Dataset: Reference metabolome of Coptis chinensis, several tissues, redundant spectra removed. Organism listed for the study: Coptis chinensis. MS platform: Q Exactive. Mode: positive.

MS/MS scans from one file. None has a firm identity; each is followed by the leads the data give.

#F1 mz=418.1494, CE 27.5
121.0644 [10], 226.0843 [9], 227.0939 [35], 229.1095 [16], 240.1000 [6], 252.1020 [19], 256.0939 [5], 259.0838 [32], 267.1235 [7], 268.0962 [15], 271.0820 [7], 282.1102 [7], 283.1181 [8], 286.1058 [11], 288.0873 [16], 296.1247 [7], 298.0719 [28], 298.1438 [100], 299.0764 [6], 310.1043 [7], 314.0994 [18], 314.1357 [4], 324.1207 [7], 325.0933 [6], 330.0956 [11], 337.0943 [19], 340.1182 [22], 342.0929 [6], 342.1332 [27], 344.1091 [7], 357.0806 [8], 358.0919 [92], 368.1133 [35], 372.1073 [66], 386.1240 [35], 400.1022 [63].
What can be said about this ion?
Ion formula probably C21H24NO8+.
Peak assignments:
121.0644 C8H9O+
227.0939 C14H13NO2+•
229.1095 C14H15NO2+•
252.1020 C16H14NO2+
259.0838 C14H13NO4+•
267.1235 C14H19O5+
268.0962 C16H14NO3+
271.0820 C12H15O7+
283.1181 C14H19O6+
286.1058 C13H18O7+•
288.0873 C15H14NO5+
298.0719 C16H12NO5+
298.1438 C18H20NO3+
314.0994 C14H18O8+•
325.0933 C15H17O8+
337.0943 C19H15NO5+•
340.1182 C19H18NO5+
342.1332 C19H20NO5+
358.0919 C18H16NO7+
368.1133 C20H18NO6+
372.1073 C19H18NO7+
386.1240 C20H20NO7+

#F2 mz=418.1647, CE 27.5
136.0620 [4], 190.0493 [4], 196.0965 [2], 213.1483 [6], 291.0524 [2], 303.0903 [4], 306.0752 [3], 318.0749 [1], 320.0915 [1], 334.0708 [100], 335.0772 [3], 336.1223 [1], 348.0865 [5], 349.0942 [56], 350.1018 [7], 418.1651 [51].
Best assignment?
Ion formula probably C25H24NO5+.
Peak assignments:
334.0708 C19H12NO5+
348.0865 C20H14NO5+
349.0942 C20H15NO5+•
350.1018 C20H16NO5+
418.1651 C25H24NO5+ precursor

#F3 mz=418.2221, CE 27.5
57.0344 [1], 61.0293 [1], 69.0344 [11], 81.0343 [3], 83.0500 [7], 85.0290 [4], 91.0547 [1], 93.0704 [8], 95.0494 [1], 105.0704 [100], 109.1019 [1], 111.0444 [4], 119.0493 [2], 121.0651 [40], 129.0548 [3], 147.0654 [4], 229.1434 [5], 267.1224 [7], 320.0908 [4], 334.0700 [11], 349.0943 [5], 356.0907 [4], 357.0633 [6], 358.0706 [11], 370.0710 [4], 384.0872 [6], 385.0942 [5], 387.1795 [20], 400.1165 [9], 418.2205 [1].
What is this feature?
Losses from the precursor: CH5N to 387.1795. Small ions: 121.0651 C8H9O+, 105.0704 C8H9+, 93.0704 C7H9+. Candidate ion formulas, none certain: C23H32NO6+ (score 0.41, explains 55%).

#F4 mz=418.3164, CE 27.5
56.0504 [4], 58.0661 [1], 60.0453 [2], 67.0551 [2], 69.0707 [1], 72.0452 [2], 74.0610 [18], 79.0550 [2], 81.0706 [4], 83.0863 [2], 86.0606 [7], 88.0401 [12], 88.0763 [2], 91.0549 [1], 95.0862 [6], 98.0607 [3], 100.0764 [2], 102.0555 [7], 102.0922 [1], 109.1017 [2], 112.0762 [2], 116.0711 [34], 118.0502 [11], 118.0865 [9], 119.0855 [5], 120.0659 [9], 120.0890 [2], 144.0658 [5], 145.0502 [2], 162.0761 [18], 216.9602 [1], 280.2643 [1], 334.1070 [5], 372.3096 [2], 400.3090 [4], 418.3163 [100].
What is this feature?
Ion formula probably C22H44NO6+.
Peak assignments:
56.0504 C3H6N+
60.0453 C2H6NO+
67.0551 C5H7+
69.0707 C5H9+
72.0452 C3H6NO+
74.0610 C3H8NO+
79.0550 C6H7+
81.0706 C6H9+
83.0863 C6H11+
86.0606 C4H8NO+
88.0401 C3H6NO2+
88.0763 C4H10NO+
95.0862 C7H11+
98.0607 C5H8NO+
100.0764 C5H10NO+
102.0555 C4H8NO2+
109.1017 C8H13+
112.0762 C6H10NO+
116.0711 C5H10NO2+
118.0502 C4H8NO3+
118.0865 C5H12NO2+
119.0855 C9H11+
120.0659 C4H10NO3+
144.0658 C6H10NO3+
145.0502 C6H9O4+
162.0761 C6H12NO4+
372.3096 C21H42NO4+
418.3163 C22H44NO6+ precursor

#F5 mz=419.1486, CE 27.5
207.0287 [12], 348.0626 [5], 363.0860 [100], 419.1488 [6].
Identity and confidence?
Ion C25H23O6+, likely [M+H]+ of C25H22O6; structure open.
Peak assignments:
207.0287 C10H7O5+
363.0860 C21H15O6+
419.1488 C25H23O6+ precursor

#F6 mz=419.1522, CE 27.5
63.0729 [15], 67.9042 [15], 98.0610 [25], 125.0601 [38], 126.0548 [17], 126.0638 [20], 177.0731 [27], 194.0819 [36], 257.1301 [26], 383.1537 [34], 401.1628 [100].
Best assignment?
Small ions: 126.0548 C6H8NO2+, 125.0601 C7H9O2+.

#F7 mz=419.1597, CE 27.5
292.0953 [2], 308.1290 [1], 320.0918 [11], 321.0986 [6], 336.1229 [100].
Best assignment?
Candidate ion formulas, none certain: C24H23N2O5+ (score 0.64, explains 92%); C16H27N4O7S+ (score 0.10, explains 100%). Under C24H23N2O5+: main product ions: 336.1229 C20H18NO4+, 320.0918 C19H14NO4+.

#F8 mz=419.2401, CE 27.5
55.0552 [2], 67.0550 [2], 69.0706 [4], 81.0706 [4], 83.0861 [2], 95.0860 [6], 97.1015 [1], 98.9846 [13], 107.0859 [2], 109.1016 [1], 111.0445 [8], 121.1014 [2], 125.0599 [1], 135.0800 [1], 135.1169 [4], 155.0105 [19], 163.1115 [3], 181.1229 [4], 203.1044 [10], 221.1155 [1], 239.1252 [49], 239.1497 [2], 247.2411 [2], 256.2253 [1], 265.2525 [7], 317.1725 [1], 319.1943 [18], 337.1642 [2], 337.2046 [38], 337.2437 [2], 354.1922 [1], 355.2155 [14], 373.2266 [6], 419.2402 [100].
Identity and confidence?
Small ions: 135.1169 C10H15+, 111.0445 C6H7O2+, 95.0860 C7H11+, 81.0706 C6H9+, 69.0706 C5H9+.

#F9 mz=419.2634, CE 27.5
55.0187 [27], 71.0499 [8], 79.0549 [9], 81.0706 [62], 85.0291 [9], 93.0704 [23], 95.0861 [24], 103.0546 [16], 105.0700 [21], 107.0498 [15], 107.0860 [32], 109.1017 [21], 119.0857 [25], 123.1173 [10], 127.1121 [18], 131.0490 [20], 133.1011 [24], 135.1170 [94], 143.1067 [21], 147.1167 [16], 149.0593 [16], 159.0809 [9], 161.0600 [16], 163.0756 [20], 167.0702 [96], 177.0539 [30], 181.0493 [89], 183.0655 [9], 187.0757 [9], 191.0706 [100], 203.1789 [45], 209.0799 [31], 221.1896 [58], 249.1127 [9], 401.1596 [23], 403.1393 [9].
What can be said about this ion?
Small ions: 147.1167 C11H15+, 143.1067 C8H15O2+, 135.1170 C10H15+, 133.1011 C10H13+, 127.1121 C8H15O+, 123.1173 C9H15+, 119.0857 C9H11+, 109.1017 C8H13+, 107.0860 C8H11+, 107.0498 C7H7O+, 105.0700 C8H9+, 103.0546 C8H7+, 95.0861 C7H11+, 93.0704 C7H9+, 85.0291 C4H5O2+, 81.0706 C6H9+, 79.0549 C6H7+.

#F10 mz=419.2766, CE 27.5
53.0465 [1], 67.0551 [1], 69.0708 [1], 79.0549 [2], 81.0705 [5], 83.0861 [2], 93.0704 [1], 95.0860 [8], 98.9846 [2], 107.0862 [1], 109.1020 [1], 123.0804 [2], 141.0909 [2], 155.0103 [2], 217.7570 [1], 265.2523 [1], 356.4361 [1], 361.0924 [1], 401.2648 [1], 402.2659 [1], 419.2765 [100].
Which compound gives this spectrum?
Small ions: 141.0909 C8H13O2+, 123.0804 C8H11O+, 107.0862 C8H11+, 95.0860 C7H11+, 93.0704 C7H9+, 83.0861 C6H11+, 81.0705 C6H9+, 79.0549 C6H7+. Candidate ion formulas, none certain: C23H40NaO5+ (score 0.24, explains 64%).

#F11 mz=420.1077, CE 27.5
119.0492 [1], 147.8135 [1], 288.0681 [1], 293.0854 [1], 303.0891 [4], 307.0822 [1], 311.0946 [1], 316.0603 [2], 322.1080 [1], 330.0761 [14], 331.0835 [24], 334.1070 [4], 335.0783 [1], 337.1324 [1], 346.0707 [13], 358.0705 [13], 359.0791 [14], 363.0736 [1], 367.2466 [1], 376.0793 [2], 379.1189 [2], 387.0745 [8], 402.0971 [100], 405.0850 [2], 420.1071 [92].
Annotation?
Losses from the precursor: H2O to 402.0971. Candidate ion formulas, none certain: C23H18NO7+ (score 0.79, explains 90%); C15H22N3O9S+ (score 0.13, explains 90%). If right, neutral C23H17NO7, [M+H]+. Under C23H18NO7+: main product ions: 402.0971 C23H16NO6+, 358.0705 C21H12NO5+, 346.0707 C20H12NO5+, 334.1070 C20H16NO4+, 330.0761 C20H12NO4+.

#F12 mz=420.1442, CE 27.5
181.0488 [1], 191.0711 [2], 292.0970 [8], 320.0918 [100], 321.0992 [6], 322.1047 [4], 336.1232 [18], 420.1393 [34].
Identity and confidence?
Ion formula probably C24H22NO6+.
Peak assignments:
292.0970 C18H14NO3+
320.0918 C19H14NO4+
336.1232 C20H18NO4+

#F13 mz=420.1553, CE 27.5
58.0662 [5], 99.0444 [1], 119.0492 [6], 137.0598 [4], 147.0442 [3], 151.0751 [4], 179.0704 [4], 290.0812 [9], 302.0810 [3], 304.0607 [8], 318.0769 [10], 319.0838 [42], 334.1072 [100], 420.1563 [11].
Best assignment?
Candidate ion formulas, none certain: C23H22N3O5+ (score 0.79, explains 94%). If right, neutral C23H21N3O5, [M+H]+. Under C23H22N3O5+: fragments: 334.1072 C20H16NO4+, 318.0769 C19H12NO4+, 304.0607 C18H10NO4+, 290.0812 C18H12NO3+, 137.0598 C8H9O2+, 119.0492 C8H7O+.

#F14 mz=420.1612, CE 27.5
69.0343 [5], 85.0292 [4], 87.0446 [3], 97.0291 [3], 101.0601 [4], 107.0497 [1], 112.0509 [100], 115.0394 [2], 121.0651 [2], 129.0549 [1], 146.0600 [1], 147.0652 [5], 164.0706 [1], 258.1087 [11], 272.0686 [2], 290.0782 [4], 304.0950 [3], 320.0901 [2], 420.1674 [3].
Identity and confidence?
Losses from the precursor: C6H10O5 to 258.1087. Candidate ion formulas, none certain: C16H26N3O10+ (score 0.62, explains 81%). If right, neutral C16H25N3O10, [M+H]+. Under C16H26N3O10+: peaks explained: 258.1087 C10H16N3O5+, 147.0652 C6H11O4+, 112.0509 C4H6N3O+, 101.0601 C5H9O2+, 69.0343 C4H5O+.

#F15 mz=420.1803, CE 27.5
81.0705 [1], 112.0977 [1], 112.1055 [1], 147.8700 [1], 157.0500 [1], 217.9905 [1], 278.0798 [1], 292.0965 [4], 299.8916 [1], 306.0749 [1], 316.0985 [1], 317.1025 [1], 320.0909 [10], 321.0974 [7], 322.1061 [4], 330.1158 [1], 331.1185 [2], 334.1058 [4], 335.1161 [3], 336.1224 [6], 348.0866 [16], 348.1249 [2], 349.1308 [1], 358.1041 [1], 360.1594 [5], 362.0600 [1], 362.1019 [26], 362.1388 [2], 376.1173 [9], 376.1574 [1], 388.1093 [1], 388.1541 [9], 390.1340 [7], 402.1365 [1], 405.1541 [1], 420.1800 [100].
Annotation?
Ion C25H26NO5+, likely [M]+ of C25H26NO5; structure open.
Peak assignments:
81.0705 C6H9+
292.0965 C18H14NO3+
320.0909 C19H14NO4+
335.1161 C20H17NO4+•
336.1224 C20H18NO4+
348.0866 C20H14NO5+
360.1594 C23H22NO3+
362.1019 C21H16NO5+
362.1388 C22H20NO4+
376.1173 C22H18NO5+
388.1541 C24H22NO4+
390.1340 C23H20NO5+
420.1800 C25H26NO5+ precursor

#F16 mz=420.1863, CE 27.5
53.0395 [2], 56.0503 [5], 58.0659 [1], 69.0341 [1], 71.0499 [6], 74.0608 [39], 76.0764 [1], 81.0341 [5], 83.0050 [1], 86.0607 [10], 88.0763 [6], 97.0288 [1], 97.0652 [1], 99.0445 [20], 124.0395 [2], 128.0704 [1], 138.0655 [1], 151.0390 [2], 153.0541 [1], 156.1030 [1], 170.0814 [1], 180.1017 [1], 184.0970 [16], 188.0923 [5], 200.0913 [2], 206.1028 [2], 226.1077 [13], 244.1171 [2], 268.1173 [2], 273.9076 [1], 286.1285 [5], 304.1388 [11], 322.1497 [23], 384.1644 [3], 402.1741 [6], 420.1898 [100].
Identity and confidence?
Small ions: 99.0445 C5H7O2+, 88.0763 C4H10NO+, 86.0607 C4H8NO+, 81.0341 C5H5O+, 71.0499 C4H7O+.
